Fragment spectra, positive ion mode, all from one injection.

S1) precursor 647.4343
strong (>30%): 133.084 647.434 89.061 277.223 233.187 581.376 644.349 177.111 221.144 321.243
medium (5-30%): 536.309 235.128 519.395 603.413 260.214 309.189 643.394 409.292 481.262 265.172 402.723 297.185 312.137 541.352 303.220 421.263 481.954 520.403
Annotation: Tentative composition C34H63O11+. A better scan would help confirm this. Observed at 733 s.

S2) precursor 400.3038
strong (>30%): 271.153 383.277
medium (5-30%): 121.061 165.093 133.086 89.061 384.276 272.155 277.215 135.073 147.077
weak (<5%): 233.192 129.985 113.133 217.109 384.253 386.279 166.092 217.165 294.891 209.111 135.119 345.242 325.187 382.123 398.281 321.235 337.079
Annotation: Tentatively Triton X-45(n=4), CC(C)(C)CC(C)(C)c1ccc(OCCOCCOCCOCCO)cc1 (C22H38O5, [M+NH4]+). A better scan would help confirm this. (p = 0.65). Observed at 731 s.
Assigned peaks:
384.276 = C21H38NO5+
383.277 = C22H39O5+
271.153 = C14H23O5+
Ranked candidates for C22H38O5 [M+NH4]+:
0.65 Triton X-45(n=4), CC(C)(C)CC(C)(C)c1ccc(OCCOCCOCCOCCO)cc1
0.35 not listed

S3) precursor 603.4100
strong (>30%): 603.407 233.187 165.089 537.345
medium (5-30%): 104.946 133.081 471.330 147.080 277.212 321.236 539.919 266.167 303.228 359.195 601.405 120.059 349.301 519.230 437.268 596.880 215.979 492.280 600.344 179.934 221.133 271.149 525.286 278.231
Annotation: Tentative composition C32H59O10+. Much of the strong signal is not assigned to this ion. Observed at 732 s.

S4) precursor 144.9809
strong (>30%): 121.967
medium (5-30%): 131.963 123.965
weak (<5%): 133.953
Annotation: Likely inorganic or metal-containing ion. (p = 0.80). Observed at 735 s.

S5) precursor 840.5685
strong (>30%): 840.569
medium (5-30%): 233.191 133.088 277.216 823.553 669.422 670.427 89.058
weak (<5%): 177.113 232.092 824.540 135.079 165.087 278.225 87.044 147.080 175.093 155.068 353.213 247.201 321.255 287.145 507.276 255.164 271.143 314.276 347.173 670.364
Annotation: Composition C42H82NO15+; not identified further. A better scan would help confirm this. (p = 0.92). Observed at 730 s.
Assigned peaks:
840.569 = C42H82NO15+ precursor
824.540 = C41H78NO15+
670.364 = C30H56NO15+
507.276 = C24H43O11+
321.255 = C24H33+
287.145 = C14H23O6+
277.216 = C18H29O2+
233.191 = C16H25O+
177.113 = C8H17O4+
147.080 = C10H11O+
135.079 = C9H11O+
89.058 = C4H9O2+
87.044 = C4H7O2+

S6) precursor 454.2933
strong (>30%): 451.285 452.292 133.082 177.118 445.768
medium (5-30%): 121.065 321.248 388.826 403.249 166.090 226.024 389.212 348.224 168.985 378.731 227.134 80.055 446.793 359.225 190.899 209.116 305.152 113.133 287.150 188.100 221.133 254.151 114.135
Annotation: Fragments with one fitting formula: 113.133 C8H17+. Observed at 729 s.

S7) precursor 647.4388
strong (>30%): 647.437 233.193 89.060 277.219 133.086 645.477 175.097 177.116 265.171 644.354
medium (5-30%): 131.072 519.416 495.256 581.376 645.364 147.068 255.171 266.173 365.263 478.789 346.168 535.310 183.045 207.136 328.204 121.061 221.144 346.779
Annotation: Tentative composition C34H63O11+. A better scan would help confirm this. Observed at 731 s.

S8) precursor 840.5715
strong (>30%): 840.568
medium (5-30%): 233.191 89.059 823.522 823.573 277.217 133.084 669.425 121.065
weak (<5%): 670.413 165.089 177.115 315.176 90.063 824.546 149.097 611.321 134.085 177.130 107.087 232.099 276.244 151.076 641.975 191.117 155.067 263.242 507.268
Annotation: Composition C42H82NO15+; not identified further. A better scan would help confirm this. (p = 0.92). Observed at 729 s.
Assigned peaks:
840.568 = C42H82NO15+ precursor
611.321 = C28H51O14+
315.176 = C16H27O6+
277.217 = C18H29O2+
233.191 = C16H25O+
165.089 = C10H13O2+
151.076 = C9H11O2+
149.097 = C10H13O+
133.084 = C6H13O3+
121.065 = C8H9O+
89.059 = C4H9O2+

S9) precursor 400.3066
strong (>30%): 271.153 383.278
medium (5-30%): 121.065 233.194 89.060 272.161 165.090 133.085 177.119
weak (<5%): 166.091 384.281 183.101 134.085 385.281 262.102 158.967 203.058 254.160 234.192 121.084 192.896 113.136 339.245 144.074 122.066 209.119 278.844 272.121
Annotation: Tentatively Triton X-45(n=4), CC(C)(C)CC(C)(C)c1ccc(OCCOCCOCCOCCO)cc1 (C22H38O5, [M+NH4]+). Class: Benzene and substituted derivatives. (p = 0.66). Observed at 729 s.
Assigned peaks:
383.278 = C22H39O5+
271.153 = C14H23O5+
183.101 = C10H15O3+
165.090 = C10H13O2+
121.065 = C8H9O+
Ranked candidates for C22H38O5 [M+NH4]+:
0.66 Triton X-45(n=4), CC(C)(C)CC(C)(C)c1ccc(OCCOCCOCCOCCO)cc1
0.03 CCCCCC(C)(C)c1ccc(OCCOCCOCCOCCO)cc1
0.31 not listed

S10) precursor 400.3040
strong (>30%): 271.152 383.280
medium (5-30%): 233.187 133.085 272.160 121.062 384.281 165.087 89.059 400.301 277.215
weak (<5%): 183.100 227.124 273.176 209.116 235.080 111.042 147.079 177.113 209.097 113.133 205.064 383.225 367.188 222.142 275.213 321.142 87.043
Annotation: Tentatively Triton X-45(n=4), CC(C)(C)CC(C)(C)c1ccc(OCCOCCOCCOCCO)cc1 (C22H38O5, [M+NH4]+). Class: Benzene and substituted derivatives. (p = 0.67). Observed at 733 s.
Assigned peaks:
400.301 = C22H42NO5+ precursor
383.280 = C22H39O5+
271.152 = C14H23O5+
183.100 = C10H15O3+
Ranked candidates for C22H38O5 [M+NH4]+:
0.67 Triton X-45(n=4), CC(C)(C)CC(C)(C)c1ccc(OCCOCCOCCOCCO)cc1
0.03 CCCCCC(C)(C)c1ccc(OCCOCCOCCOCCO)cc1
0.30 not listed

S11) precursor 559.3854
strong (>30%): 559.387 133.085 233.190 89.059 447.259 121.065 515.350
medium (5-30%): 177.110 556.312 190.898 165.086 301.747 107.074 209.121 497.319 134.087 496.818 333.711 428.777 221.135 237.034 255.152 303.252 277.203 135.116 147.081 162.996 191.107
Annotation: Tentative composition C30H55O9+. A better scan would help confirm this. Observed at 731 s.

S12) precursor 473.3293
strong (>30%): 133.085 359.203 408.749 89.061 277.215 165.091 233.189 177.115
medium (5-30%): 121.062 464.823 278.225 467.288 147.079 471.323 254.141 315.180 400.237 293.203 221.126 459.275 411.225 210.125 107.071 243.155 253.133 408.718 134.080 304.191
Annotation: Tentative composition C29H45O5+. A better scan would help confirm this. Much of the strong signal is not assigned to this ion. Observed at 736 s.

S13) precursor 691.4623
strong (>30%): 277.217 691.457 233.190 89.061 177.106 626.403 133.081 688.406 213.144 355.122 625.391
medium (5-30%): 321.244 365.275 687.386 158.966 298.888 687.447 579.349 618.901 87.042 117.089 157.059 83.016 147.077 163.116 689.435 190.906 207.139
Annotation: Tentative composition C36H67O12+. Much of the strong signal is not assigned to this ion. Observed at 735 s.

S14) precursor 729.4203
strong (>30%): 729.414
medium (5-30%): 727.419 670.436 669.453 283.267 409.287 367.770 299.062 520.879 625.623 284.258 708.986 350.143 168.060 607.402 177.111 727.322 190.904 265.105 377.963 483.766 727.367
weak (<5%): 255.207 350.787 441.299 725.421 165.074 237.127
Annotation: Tentative composition C36H66KO12+. Another ion of the same compound would help confirm this. Observed at 734 s.

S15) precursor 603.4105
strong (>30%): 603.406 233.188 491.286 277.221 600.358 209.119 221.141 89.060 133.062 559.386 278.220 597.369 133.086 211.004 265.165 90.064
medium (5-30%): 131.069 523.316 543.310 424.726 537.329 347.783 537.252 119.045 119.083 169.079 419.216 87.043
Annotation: Tentative composition C32H59O10+. Much of the strong signal is not assigned to this ion. Observed at 733 s.

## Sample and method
Organism: Citrus sinensis
Instrument: maXis 4G
Material: leaf
Extract: ethanol (100%)
Title: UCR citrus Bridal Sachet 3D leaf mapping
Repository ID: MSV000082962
